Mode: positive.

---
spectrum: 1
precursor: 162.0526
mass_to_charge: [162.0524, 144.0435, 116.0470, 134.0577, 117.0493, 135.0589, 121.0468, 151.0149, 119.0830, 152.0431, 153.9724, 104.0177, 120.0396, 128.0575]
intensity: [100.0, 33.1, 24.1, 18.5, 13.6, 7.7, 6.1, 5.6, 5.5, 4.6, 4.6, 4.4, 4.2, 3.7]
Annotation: The ion is C7H9NNaO2+. A better scan would help confirm this. RT 1.2 min.

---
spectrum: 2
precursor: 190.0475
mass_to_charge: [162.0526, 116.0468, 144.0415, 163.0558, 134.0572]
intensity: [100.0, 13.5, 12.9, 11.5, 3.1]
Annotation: Losses from the precursor: CO to 162.0526, CH2O2 to 144.0415, C2H2O3 to 116.0468. Candidate ion formulas, none certain: C8H9NNaO3+ (score 0.13, explains 77%). RT 1.2 min.

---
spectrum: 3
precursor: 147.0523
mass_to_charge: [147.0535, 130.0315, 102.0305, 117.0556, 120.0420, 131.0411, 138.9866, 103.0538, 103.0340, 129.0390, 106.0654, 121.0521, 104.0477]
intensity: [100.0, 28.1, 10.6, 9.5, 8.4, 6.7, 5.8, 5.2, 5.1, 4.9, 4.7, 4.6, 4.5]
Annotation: Ion formula probably C6H8N2NaO+. A better scan would help confirm this. RT 1.5 min.

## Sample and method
Species: Atta texana
Mass spectrometer: maXis
This injection: extract: dichloromethane-methanol (2:1); material: fungus garden; setting: fungus garden layer B; method: C18 reversed phase LC, maXis Q-TOF, ESI positive
Dataset: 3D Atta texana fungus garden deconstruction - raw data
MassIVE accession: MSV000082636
